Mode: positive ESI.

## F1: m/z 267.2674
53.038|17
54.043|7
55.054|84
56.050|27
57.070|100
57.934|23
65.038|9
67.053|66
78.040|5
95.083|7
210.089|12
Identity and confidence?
Peaks explained: 67.053 C5H7+, 65.038 C5H5+, 57.070 C4H9+, 55.054 C4H7+, 53.038 C4H5+. Best ion formula, uncertain: C18H35O+. Eluted at 14.4 min.

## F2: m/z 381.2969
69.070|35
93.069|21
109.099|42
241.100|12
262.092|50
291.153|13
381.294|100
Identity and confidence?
Best ion formula, uncertain: C21H42NaO4+. Eluted at 14.4 min.

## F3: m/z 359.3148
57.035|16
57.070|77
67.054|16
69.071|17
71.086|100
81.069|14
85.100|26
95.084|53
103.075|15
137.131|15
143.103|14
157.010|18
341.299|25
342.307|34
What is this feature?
Main product ions: 95.084 C7H11+, 85.100 C6H13+, 71.086 C5H11+, 69.071 C5H9+, 67.054 C5H7+, 57.070 C4H9+. Likely the lipid MG 18:0 (C21H42O4, [M+H]+). Eluted at 14.4 min.

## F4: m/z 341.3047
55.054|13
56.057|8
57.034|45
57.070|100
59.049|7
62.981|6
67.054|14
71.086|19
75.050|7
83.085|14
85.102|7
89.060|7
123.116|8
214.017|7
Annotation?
Assigned ions: 83.085 C6H11+, 71.086 C5H11+, 57.070 C4H9+, 57.034 C3H5O+. A weak lead: MG 18:0, C21H42O4, [M+H-H2O]+. Eluted at 14.4 min.

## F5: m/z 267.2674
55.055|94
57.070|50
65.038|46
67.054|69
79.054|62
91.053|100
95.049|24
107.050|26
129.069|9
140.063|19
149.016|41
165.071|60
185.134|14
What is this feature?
Best ion formula, uncertain: C18H35O+. Eluted at 14.4 min.

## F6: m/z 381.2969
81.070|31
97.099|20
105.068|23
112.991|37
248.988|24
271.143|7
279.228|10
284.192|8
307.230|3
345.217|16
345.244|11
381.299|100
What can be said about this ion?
Best ion formula, uncertain: C21H42NaO4+. This scan alone may not settle the call. Eluted at 14.4 min.

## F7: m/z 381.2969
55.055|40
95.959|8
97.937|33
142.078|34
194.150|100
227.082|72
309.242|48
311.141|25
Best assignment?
Best ion formula, uncertain: C21H42NaO4+. This scan alone may not settle the call. Some main peaks are unassigned, so the spectrum may be mixed. Eluted at 14.4 min.

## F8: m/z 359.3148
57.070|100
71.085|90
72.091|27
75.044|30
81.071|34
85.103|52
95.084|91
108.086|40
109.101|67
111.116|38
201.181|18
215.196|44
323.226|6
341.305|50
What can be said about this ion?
Mass differences fit H2O to 341.305. A weak lead: MG 18:0, C21H42O4, [M+H]+. Eluted at 14.4 min.

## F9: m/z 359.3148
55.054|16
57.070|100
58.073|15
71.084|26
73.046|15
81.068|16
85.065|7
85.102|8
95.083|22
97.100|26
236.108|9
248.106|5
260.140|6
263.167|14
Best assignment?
A weak lead: MG 18:0, C21H42O4, [M+H]+. This scan alone may not settle the call. Eluted at 14.4 min.

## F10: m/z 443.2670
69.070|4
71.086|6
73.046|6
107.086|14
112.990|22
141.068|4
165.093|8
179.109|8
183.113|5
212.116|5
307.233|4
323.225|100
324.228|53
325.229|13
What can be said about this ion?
Small ions: 107.086 C8H11+, 71.086 C5H11+. Eluted at 14.4 min.

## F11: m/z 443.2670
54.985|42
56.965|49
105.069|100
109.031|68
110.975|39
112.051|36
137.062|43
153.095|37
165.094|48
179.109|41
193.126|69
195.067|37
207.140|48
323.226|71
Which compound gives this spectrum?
Small ions: 105.069 C8H9+. Eluted at 14.4 min.

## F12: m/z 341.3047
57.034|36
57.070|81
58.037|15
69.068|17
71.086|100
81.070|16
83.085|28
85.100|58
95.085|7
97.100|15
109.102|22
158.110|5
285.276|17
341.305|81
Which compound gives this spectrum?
Likely the lipid MG 18:0 (C21H42O4, [M+H-H2O]+). Eluted at 14.4 min.

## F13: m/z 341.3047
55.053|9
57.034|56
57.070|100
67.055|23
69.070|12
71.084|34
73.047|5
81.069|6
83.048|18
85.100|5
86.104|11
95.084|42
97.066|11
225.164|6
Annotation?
Assigned ions: 71.084 C5H11+, 57.070 C4H9+, 57.034 C3H5O+. A weak lead: MG 18:0, C21H42O4, [M+H-H2O]+. Eluted at 14.4 min.

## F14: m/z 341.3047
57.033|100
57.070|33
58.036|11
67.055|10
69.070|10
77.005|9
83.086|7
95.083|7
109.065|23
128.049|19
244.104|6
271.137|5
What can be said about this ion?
Peaks explained: 109.065 C7H9O+, 83.086 C6H11+, 69.070 C5H9+, 67.055 C5H7+, 57.070 C4H9+, 57.033 C3H5O+. Likely formula C21H40O3 ([M+H]+, ion C21H41O3+). Eluted at 14.4 min.
Ranked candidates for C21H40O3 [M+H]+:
- Glycidyl stearate, CCCCCCCCCCCCCCCCCC(=O)OCC1CO1 14%
- other 86%

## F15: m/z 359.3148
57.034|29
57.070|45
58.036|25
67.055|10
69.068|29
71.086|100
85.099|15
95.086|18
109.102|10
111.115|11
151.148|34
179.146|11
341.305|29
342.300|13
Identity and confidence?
Mass differences fit H2O to 341.305. A weak lead: MG 18:0, C21H42O4, [M+H]+. Eluted at 14.4 min.

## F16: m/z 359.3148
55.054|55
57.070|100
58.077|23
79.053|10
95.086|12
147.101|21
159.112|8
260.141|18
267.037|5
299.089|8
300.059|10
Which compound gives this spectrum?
Assigned ions: 57.070 C4H9+, 55.054 C4H7+. A weak lead: MG 18:0, C21H42O4, [M+H]+. Eluted at 14.4 min.

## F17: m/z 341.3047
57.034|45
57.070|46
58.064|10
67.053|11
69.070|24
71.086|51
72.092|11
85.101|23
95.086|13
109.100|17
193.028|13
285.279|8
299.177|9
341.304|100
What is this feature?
The ion is C21H41O3+. This scan alone may not settle the call. Eluted at 14.4 min.

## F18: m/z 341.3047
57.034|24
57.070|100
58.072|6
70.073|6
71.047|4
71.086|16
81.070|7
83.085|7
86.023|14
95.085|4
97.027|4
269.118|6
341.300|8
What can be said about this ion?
A weak lead: MG 18:0, C21H42O4, [M+H-H2O]+. Eluted at 14.4 min.

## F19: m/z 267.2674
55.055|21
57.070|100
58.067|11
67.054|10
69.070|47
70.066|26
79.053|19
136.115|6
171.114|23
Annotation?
Small ions: 69.070 C5H9+, 67.054 C5H7+, 57.070 C4H9+. Eluted at 14.5 min.

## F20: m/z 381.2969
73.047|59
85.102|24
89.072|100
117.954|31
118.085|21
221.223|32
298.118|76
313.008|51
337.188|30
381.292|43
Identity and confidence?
Best ion formula, uncertain: C21H42NaO4+. This scan alone may not settle the call. Some main peaks are unassigned, so the spectrum may be mixed. Eluted at 14.5 min.

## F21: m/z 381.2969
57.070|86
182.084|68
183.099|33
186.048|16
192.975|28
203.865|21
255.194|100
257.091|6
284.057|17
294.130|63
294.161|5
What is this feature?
Best ion formula, uncertain: C21H42NaO4+. This scan alone may not settle the call. Eluted at 14.5 min.

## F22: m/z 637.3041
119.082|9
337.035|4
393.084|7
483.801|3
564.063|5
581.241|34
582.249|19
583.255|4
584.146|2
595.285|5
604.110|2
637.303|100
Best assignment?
Mass differences fit C4H8 to 581.241. Best ion formula, uncertain: C23H46N6NaO13+. This scan alone may not settle the call. Eluted at 14.5 min.

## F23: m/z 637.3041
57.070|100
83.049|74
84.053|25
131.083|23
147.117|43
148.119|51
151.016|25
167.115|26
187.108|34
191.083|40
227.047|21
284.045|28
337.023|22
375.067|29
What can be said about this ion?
Fragments: 147.117 C11H15+, 83.049 C5H7O+, 57.070 C4H9+. [M+Na]+ of C23H46N6O13; a weak lead is Neomycin, NCC1OC(OC2C(CO)OC(OC3C(O)C(N)CC(N)C3OC3OC(CN)C(O)C(O)C3N)C2O)C(N)C(O)C1O or something close to it. Likely class: Organooxygen compounds. Eluted at 14.5 min.
Ranked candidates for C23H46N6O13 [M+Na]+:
- Neomycin, NCC1OC(OC2C(CO)OC(OC3C(O)C(N)CC(N)C3OC3OC(CN)C(O)C(O)C3N)C2O)C(N)C(O)C1O 57%
- other 43%

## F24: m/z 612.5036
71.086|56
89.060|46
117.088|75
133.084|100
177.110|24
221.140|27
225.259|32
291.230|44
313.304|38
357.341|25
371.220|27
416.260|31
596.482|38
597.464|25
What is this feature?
The ion is C32H70NO9+. Some main peaks are unassigned, so the spectrum may be mixed. Eluted at 14.5 min.

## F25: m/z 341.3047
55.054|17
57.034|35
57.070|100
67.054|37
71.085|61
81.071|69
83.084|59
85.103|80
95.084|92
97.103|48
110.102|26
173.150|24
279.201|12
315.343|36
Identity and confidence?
Small ions: 81.071 C6H9+, 71.085 C5H11+, 57.070 C4H9+. Eluted at 14.5 min.

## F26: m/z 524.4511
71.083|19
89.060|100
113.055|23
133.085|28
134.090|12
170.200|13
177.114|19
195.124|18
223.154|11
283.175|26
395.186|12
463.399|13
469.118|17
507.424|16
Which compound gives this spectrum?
Mass differences fit NH3 to 507.424. [M+NH4]+ of C28H58O7; a weak lead is CCCCCCCCCCCCCCCCOCCOCCOCCOCCOCCOCCO or something close to it. Eluted at 14.5 min.
Ranked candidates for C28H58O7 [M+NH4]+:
- CCCCCCCCCCCCCCCCOCCOCCOCCOCCOCCOCCO 65%
- other 35%

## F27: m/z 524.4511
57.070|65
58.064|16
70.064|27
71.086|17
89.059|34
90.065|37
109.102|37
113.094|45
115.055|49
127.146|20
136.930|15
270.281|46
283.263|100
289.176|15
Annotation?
Best ion formula, uncertain: C28H62NO7+. Eluted at 14.5 min.
Ranked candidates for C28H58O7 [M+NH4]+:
- CCCCCCCCCCCCCCCCOCCOCCOCCOCCOCCOCCO 35%
- other 65%

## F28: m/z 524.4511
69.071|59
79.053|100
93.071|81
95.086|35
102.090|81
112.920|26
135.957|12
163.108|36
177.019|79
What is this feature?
Best ion formula, uncertain: C28H62NO7+. This scan alone may not settle the call. Eluted at 14.5 min.

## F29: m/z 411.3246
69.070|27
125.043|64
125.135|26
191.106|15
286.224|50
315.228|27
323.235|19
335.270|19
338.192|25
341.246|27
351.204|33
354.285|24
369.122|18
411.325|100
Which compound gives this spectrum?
The ion is C28H43O2+. This scan alone may not settle the call. Some main peaks are unassigned, so the spectrum may be mixed. Eluted at 14.5 min.

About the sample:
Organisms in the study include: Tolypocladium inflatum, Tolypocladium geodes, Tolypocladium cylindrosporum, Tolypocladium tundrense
MS platform: 6545 Q-TOF LC/MS
Preparation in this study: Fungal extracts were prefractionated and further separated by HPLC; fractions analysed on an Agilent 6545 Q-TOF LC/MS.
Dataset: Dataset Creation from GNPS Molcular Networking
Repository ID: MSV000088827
